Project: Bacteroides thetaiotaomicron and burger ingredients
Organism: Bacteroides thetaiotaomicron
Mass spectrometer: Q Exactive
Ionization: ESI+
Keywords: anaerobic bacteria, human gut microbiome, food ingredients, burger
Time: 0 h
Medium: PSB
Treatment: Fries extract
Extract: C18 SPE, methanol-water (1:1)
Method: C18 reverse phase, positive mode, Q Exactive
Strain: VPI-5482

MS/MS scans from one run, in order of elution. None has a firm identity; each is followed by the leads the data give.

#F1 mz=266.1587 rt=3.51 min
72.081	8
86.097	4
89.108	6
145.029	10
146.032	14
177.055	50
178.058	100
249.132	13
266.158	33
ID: Losses from the precursor: NH3 to 249.132. By mass alone: 89.108 C4H13N2+, 72.081 C4H10N+. No confident formula. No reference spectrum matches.

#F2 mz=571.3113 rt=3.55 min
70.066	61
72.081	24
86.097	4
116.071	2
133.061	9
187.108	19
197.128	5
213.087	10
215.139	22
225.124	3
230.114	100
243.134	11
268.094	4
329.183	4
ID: By mass alone: 72.081 C4H10N+, 70.066 C4H8N+. Possible markers: 70.066 (proline immonium). No confident formula. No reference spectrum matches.

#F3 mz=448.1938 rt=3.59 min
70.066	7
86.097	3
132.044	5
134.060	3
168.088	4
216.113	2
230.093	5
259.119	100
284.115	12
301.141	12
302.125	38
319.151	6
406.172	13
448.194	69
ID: [M+H]+ of C19H25N7O6; best candidate, uncertain: NC1=NC2NCC(CNc3ccc(C(=O)NC(CCC(=O)O)C(=O)O)cc3)NC2C(=O)N1. Estimated probability 0.60.
Ranked candidates for C19H25N7O6 [M+H]+: NC1=NC2NCC(CNc3ccc(C(=O)NC(CCC(=O)O)C(=O)O)cc3)NC2C(=O)N1: 60%; other: 40%
Peak formulas, by exact mass: m/z 70.066 C4H8N+; m/z 132.044 C8H6NO+; m/z 230.093 C12H12N3O2+; m/z 259.119 C13H15N4O2+ loss of C6H11N3O4; m/z 284.115 C14H14N5O2+ loss of C5H12N2O4; m/z 301.141 C14H17N6O2+ loss of C5H9NO4; m/z 302.125 C14H16N5O3+ loss of C5H10N2O3; m/z 319.151 C14H19N6O3+ loss of C5H7NO3; m/z 406.172 C18H24N5O6+ loss of CH2N2; m/z 448.194 C19H26N7O6+ (precursor)

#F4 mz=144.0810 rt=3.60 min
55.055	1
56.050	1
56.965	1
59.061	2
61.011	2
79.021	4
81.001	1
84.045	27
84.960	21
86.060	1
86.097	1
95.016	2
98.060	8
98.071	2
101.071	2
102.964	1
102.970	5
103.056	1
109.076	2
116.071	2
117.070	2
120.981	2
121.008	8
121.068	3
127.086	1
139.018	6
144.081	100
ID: Best ion formula, uncertain: C10H10N+. May be an in-source fragment.

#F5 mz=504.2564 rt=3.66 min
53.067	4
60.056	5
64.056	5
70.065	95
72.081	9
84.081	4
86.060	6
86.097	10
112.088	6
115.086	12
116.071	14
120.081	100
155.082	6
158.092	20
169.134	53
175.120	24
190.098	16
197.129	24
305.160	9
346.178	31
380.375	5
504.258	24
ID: By mass alone: 169.134 C9H17N2O+, 158.092 C6H12N3O2+, 155.082 C7H11N2O2+, 120.081 C8H10N+, 116.071 C5H10NO2+, 115.086 C5H11N2O+, 86.097 C5H12N+, 86.060 C4H8NO+, 72.081 C4H10N+, 70.065 C4H8N+. Possible markers: 120.081 (phenylalanine immonium), 70.065 (proline immonium). Ranked ion formulas (unconfirmed): C22H38N3O10+ (score 0.09, explains 89%). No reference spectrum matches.

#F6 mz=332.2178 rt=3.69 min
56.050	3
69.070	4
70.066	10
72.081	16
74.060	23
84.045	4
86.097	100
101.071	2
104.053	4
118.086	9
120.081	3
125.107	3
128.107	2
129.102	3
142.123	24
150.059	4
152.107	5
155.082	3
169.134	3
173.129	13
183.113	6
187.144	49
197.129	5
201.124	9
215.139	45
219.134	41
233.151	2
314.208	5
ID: Tentatively Ile-Thr-Val, CCC(C)C(N)C(=O)NC(C(=O)NC(C(=O)O)C(C)C)C(C)O or a related isomer (C15H29N3O5, [M+H]+). Estimated probability 0.52.
Ranked candidates for C15H29N3O5 [M+H]+: Ile-Thr-Val, CCC(C)C(N)C(=O)NC(C(=O)NC(C(=O)O)C(C)C)C(C)O: 41%; Leu-Thr-Val, CC(C)CC(N)C(=O)NC(C(=O)NC(C(=O)O)C(C)C)C(C)O: 7%; other: 52%
Peak formulas, by exact mass: m/z 70.066 C4H8N+; m/z 72.081 C4H10N+; m/z 74.060 C3H8NO+; m/z 84.045 C4H6NO+; m/z 86.097 C5H12N+; m/z 118.086 C5H12NO2+; m/z 142.123 C8H16NO+ loss of C7H14N2O4; m/z 152.107 C9H14NO+ loss of C6H16N2O4; m/z 173.129 C8H17N2O2+ loss of C7H13NO3; m/z 183.113 C9H15N2O2+ loss of C6H15NO3; m/z 187.144 C9H19N2O2+ loss of C6H11NO3; m/z 197.129 C10H17N2O2+ loss of C5H13NO3; m/z 201.124 C9H17N2O3+ loss of C6H13NO2; m/z 215.139 C10H19N2O3+ loss of C5H11NO2; m/z 219.134 C9H19N2O4+ loss of C6H11NO; m/z 314.208 C15H28N3O4+ loss of H2O

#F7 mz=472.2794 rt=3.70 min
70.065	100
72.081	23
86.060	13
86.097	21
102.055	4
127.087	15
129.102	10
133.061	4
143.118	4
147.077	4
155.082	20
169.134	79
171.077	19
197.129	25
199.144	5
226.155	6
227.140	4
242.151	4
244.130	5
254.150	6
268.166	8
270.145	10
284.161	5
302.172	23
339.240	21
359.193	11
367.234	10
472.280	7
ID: By mass alone: 171.077 C7H11N2O3+, 169.134 C9H17N2O+, 155.082 C7H11N2O2+, 129.102 C6H13N2O+, 127.087 C6H11N2O+, 86.097 C5H12N+, 86.060 C4H8NO+, 72.081 C4H10N+, 70.065 C4H8N+. Possible markers: 86.097 (leucine or isoleucine immonium), 70.065 (proline immonium). No confident formula. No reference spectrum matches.

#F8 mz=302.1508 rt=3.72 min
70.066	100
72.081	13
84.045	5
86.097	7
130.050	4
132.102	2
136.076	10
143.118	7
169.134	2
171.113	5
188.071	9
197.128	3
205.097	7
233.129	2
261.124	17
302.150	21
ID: [M+H]+ of C16H19N3O3; probably prolyltryptophan, O=C(O)C(Cc1c[nH]c2ccccc12)NC(=O)C1CCCN1 or a near isomer. Estimated probability 0.71.
Ranked candidates for C16H19N3O3 [M+H]+: prolyltryptophan, O=C(O)C(Cc1c[nH]c2ccccc12)NC(=O)C1CCCN1: 71%; other: 29%
Peak formulas, by exact mass: m/z 70.066 C4H8N+; m/z 72.081 C4H10N+; m/z 84.045 C4H6NO+; m/z 86.097 C5H12N+; m/z 136.076 C8H10NO+ loss of C8H10N2O2; m/z 143.118 C7H15N2O+ loss of C9H5NO2; m/z 171.113 C8H15N2O2+ loss of C8H5NO; m/z 188.071 C11H10NO2+ loss of C5H10N2O; m/z 205.097 C11H13N2O2+ loss of C5H7NO; m/z 261.124 C14H17N2O3+ loss of C2H3N; m/z 302.150 C16H20N3O3+ (precursor)

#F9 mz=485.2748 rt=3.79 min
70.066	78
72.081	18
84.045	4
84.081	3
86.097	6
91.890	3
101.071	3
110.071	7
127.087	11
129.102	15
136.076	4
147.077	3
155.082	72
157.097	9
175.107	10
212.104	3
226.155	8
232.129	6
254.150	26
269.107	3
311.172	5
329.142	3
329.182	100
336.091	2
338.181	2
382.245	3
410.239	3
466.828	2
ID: By mass alone: 157.097 C7H13N2O2+, 155.082 C7H11N2O2+, 129.102 C6H13N2O+, 127.087 C6H11N2O+, 110.071 C5H8N3+, 86.097 C5H12N+, 72.081 C4H10N+, 70.066 C4H8N+. Possible markers: 70.066 (proline immonium). No confident formula. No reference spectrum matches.

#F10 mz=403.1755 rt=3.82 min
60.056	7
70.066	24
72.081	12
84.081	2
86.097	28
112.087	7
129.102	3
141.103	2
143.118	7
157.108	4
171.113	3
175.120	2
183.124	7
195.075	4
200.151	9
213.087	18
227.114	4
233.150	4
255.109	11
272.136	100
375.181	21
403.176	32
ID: Best ion formula, uncertain: C15H27N6O5S+. Estimated probability 0.64.
Ranked candidates for C15H28N6O6S [M+H-H2O]+: Arg-Asp-Met, CSCCC(NC(=O)C(CC(=O)O)NC(=O)C(N)CCCN=C(N)N)C(=O)O: 47%; other: 53%
Peak formulas, by exact mass: m/z 70.066 C4H8N+; m/z 72.081 C4H10N+; m/z 86.097 C5H12N+; m/z 112.087 C5H10N3+; m/z 143.118 C7H15N2O+; m/z 183.124 C8H15N4O+; m/z 200.151 C8H18N5O+; m/z 213.087 C9H13N2O4+ loss of C6H14N4OS; m/z 227.114 C9H15N4O3+ loss of C6H12N2O2S; m/z 255.109 C10H15N4O4+ loss of C5H12N2OS; m/z 272.136 C10H18N5O4+ loss of C5H9NOS; m/z 375.181 C14H27N6O4S+ loss of CO; m/z 403.176 C15H27N6O5S+ (precursor)

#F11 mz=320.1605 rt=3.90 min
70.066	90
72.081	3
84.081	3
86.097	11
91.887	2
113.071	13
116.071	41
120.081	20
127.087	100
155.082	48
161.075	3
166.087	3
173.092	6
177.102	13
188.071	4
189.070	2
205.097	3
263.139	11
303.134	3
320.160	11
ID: Tentatively Gly-Phe-Pro, NCC(=O)NC(Cc1ccccc1)C(=O)N1CCCC1C(=O)O or a related isomer (C16H21N3O4, [M+H]+). Estimated probability 0.52.
Ranked candidates for C16H21N3O4 [M+H]+: Gly-Phe-Pro, NCC(=O)NC(Cc1ccccc1)C(=O)N1CCCC1C(=O)O: 34%; Gly-Pro-Phe, NCC(=O)N1CCCC1C(=O)NC(Cc1ccccc1)C(=O)O: 15%; other: 51%
Peak formulas, by exact mass: m/z 70.066 C4H8N+; m/z 86.097 C5H12N+; m/z 113.071 C5H9N2O+; m/z 116.071 C5H10NO2+; m/z 120.081 C8H10N+; m/z 127.087 C6H11N2O+ loss of C10H11NO3; m/z 155.082 C7H11N2O2+ loss of C9H11NO2; m/z 173.092 C7H13N2O3+ loss of C9H9NO; m/z 177.102 C10H13N2O+ loss of C6H9NO3; m/z 263.139 C14H19N2O3+ loss of C2H3NO; m/z 320.160 C16H22N3O4+ (precursor)

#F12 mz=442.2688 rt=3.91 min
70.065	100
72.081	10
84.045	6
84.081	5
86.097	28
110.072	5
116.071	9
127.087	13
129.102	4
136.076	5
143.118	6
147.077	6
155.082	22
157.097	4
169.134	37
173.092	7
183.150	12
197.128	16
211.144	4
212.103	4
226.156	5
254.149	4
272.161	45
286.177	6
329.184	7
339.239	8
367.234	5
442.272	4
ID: Tentatively CCC(C)C(N)C(=O)N1CCCC1C(=O)NCC(=O)NC(C(=O)NCC(=O)O)C(C)C or a related isomer (C20H35N5O6, [M+H]+). Estimated probability 0.51.
Peak formulas, by exact mass: m/z 70.065 C4H8N+; m/z 72.081 C4H10N+; m/z 84.045 C4H6NO+; m/z 84.081 C5H10N+; m/z 86.097 C5H12N+; m/z 110.072 C5H8N3+; m/z 116.071 C5H10NO2+; m/z 127.087 C6H11N2O+; m/z 129.102 C6H13N2O+; m/z 136.076 C8H10NO+; m/z 143.118 C7H15N2O+; m/z 147.077 C5H11N2O3+; m/z 155.082 C7H11N2O2+; m/z 169.134 C9H17N2O+; m/z 173.092 C7H13N2O3+; m/z 183.150 C10H19N2O+; m/z 197.128 C10H17N2O2+; m/z 211.144 C11H19N2O2+; m/z 226.156 C11H20N3O2+; m/z 272.161 C12H22N3O4+ loss of C8H14N2O2; m/z 286.177 C13H24N3O4+ loss of C7H12N2O2; m/z 339.239 C17H31N4O3+ loss of C3H5NO3; m/z 367.234 C18H31N4O4+ loss of C2H5NO2

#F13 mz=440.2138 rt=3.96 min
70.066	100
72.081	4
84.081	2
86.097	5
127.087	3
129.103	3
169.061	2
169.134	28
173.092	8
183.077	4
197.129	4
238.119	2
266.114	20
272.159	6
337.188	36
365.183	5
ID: Ion C19H30N5O7+, likely [M+H]+ of C19H29N5O7; structure open. This scan alone may not settle the call. Estimated probability 0.88.
Ranked candidates for C19H29N5O7 [M+H]+: CC(C)C(NC(=O)C1CCCN1C(=O)CNC(=O)C1CCC(=O)N1)C(=O)NCC(=O)O (in silico): 18%; other: 82%
Peak formulas, by exact mass: m/z 70.066 C4H8N+; m/z 72.081 C4H10N+; m/z 86.097 C5H12N+; m/z 169.134 C9H17N2O+; m/z 173.092 C7H13N2O3+; m/z 197.129 C10H17N2O2+; m/z 266.114 C12H16N3O4+ loss of C7H14N2O3; m/z 337.188 C16H25N4O4+ loss of C3H5NO3; m/z 365.183 C17H25N4O5+ loss of C2H5NO2

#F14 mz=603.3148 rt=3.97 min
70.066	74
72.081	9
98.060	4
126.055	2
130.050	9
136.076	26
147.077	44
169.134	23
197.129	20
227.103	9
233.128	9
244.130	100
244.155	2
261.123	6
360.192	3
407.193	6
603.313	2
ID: [M+H]+ of C29H42N6O8; probably CC(C)C(N)C(=O)N1CCCC1C(=O)NC(Cc1ccc(O)cc1)C(=O)N1CCCC1C(=O)NC(CCC(N)=O)C(=O)O or a near isomer. Estimated probability 0.79.
Ranked candidates for C29H42N6O8 [M+H]+: CC(C)C(N)C(=O)N1CCCC1C(=O)NC(Cc1ccc(O)cc1)C(=O)N1CCCC1C(=O)NC(CCC(N)=O)C(=O)O: 79%; other: 21%
Peak formulas, by exact mass: m/z 70.066 C4H8N+; m/z 72.081 C4H10N+; m/z 130.050 C5H8NO3+; m/z 136.076 C8H10NO+; m/z 147.077 C5H11N2O3+; m/z 169.134 C9H17N2O+; m/z 197.129 C10H17N2O2+; m/z 227.103 C10H15N2O4+; m/z 233.128 C13H17N2O2+; m/z 244.130 C10H18N3O4+; m/z 261.123 C14H17N2O3+; m/z 407.193 C19H27N4O6+ loss of C10H16N2O2; m/z 603.313 C29H43N6O8+ (precursor)

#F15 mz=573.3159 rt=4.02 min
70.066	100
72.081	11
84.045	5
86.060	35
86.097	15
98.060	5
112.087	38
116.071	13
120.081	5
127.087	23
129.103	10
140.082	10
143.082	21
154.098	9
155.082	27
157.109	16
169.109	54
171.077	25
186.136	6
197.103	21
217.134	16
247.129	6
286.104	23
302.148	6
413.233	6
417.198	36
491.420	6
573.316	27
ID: Tentatively NC(N)=NCCCC(N)C(=O)NCC(=O)N1CCCC1C(=O)NC(Cc1ccccc1)C(=O)N1CCCC1C(=O)O or a related isomer (C27H40N8O6, [M+H]+). Estimated probability 0.52.
Ranked candidates for C27H40N8O6 [M+H]+: NC(N)=NCCCC(N)C(=O)NCC(=O)N1CCCC1C(=O)NC(Cc1ccccc1)C(=O)N1CCCC1C(=O)O: 42%; other: 58%
Peak formulas, by exact mass: m/z 70.066 C4H8N+; m/z 72.081 C4H10N+; m/z 84.045 C4H6NO+; m/z 86.060 C4H8NO+; m/z 86.097 C5H12N+; m/z 98.060 C5H8NO+; m/z 112.087 C5H10N3+; m/z 116.071 C5H10NO2+; m/z 120.081 C8H10N+; m/z 127.087 C6H11N2O+; m/z 129.103 C6H13N2O+; m/z 140.082 C6H10N3O+; m/z 143.082 C6H11N2O2+; m/z 154.098 C7H12N3O+; m/z 155.082 C7H11N2O2+; m/z 157.109 C6H13N4O+; m/z 169.109 C7H13N4O+; m/z 171.077 C7H11N2O3+; m/z 186.136 C7H16N5O+; m/z 197.103 C8H13N4O2+; m/z 217.134 C13H17N2O+; m/z 247.129 C10H19N2O5+; m/z 286.104 C11H16N3O6+; m/z 573.316 C27H41N8O6+ (precursor)

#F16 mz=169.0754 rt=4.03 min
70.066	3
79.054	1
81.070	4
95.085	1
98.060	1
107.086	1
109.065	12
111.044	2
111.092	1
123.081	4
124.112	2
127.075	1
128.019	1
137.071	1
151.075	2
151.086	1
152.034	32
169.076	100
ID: By mass alone: 123.081 C8H11O+, 111.044 C6H7O2+, 109.065 C7H9O+. No confident formula. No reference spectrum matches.

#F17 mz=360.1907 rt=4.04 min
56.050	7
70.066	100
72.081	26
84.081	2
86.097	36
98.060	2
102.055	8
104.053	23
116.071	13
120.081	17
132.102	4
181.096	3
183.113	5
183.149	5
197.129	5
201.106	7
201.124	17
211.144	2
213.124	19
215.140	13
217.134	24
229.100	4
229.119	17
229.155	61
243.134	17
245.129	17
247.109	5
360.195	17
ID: Best ion formula, uncertain: C19H26N3O4+. This scan alone may not settle the call. Estimated probability 0.51.
Ranked candidates for C19H25N3O4 [M+H]+: Phe-Pro-Pro, NC(Cc1ccccc1)C(=O)N1CCCC1C(=O)N1CCCC1C(=O)O: 33%; other: 67%
Peak formulas, by exact mass: m/z 56.050 C3H6N+; m/z 70.066 C4H8N+; m/z 72.081 C4H10N+; m/z 86.097 C5H12N+; m/z 102.055 C4H8NO2+; m/z 116.071 C5H10NO2+; m/z 120.081 C8H10N+; m/z 132.102 C6H14NO2+; m/z 183.113 C9H15N2O2+ loss of C10H11NO2; m/z 183.149 C10H19N2O+ loss of C9H7NO3; m/z 197.129 C10H17N2O2+ loss of C9H9NO2; m/z 201.124 C9H17N2O3+ loss of C10H9NO; m/z 213.124 C10H17N2O3+ loss of C9H9NO; m/z 215.140 C10H19N2O3+ loss of C9H7NO; m/z 217.134 C13H17N2O+ loss of C6H9NO3; m/z 229.119 C10H17N2O4+ loss of C9H9N; m/z 229.155 C11H21N2O3+ loss of C8H5NO; m/z 243.134 C11H19N2O4+ loss of C8H7N; m/z 245.129 C14H17N2O2+ loss of C5H9NO2; m/z 247.109 C13H15N2O3+ loss of C6H11NO; m/z 360.195 C19H26N3O4+ (precursor)

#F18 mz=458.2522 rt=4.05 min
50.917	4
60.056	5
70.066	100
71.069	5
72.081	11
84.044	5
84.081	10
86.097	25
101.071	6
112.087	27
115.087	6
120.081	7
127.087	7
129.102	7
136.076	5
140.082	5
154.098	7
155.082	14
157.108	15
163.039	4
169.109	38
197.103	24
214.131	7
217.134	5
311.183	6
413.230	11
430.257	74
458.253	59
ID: Best ion formula, uncertain: C22H32N7O4+. Likely class: Carboxylic acids and derivatives. Estimated probability 0.80.
Ranked candidates for C22H31N7O4 [M+H]+: N=C(N)NCCCC1NC(=O)CNC(=O)C2CCCN2C(=O)C(Cc2ccccc2)NC1=O (in silico): 8%; N=C(N)NCCCC1NC(=O)C(Cc2ccccc2)NC(=O)C2CCCN2C(=O)CNC1=O (in silico): 4%; other: 88%
Peak formulas, by exact mass: m/z 70.066 C4H8N+; m/z 72.081 C4H10N+; m/z 84.044 C4H6NO+; m/z 84.081 C5H10N+; m/z 86.097 C5H12N+; m/z 101.071 C4H9N2O+; m/z 112.087 C5H10N3+; m/z 115.087 C5H11N2O+; m/z 120.081 C8H10N+; m/z 127.087 C6H11N2O+; m/z 129.102 C6H13N2O+; m/z 136.076 C8H10NO+; m/z 140.082 C6H10N3O+; m/z 154.098 C7H12N3O+; m/z 155.082 C7H11N2O2+; m/z 157.108 C6H13N4O+; m/z 163.039 C9H7O3+; m/z 169.109 C7H13N4O+; m/z 197.103 C8H13N4O2+; m/z 214.131 C8H16N5O2+; m/z 217.134 C13H17N2O+; m/z 311.183 C13H23N6O3+ loss of C9H9NO; m/z 413.230 C21H29N6O3+ loss of CH3NO; m/z 430.257 C21H32N7O3+ loss of CO; m/z 458.253 C22H32N7O4+ (precursor)

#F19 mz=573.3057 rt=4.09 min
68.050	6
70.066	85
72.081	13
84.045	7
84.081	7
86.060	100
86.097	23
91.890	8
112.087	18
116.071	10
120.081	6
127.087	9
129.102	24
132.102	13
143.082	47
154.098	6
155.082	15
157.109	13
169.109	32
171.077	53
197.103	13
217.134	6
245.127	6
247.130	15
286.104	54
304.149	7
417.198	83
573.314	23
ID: By mass alone: 171.077 C7H11N2O3+, 169.109 C7H13N4O+, 155.082 C7H11N2O2+, 154.098 C7H12N3O+, 143.082 C6H11N2O2+, 132.102 C6H14NO2+, 129.102 C6H13N2O+, 127.087 C6H11N2O+, 120.081 C8H10N+, 116.071 C5H10NO2+, 112.087 C5H10N3+, 86.097 C5H12N+, 86.060 C4H8NO+, 84.081 C5H10N+, 84.045 C4H6NO+, 72.081 C4H10N+, 70.066 C4H8N+, 68.050 C4H6N+. Possible markers: 86.097 (leucine or isoleucine immonium), 70.066 (proline immonium). No confident formula. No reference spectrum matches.
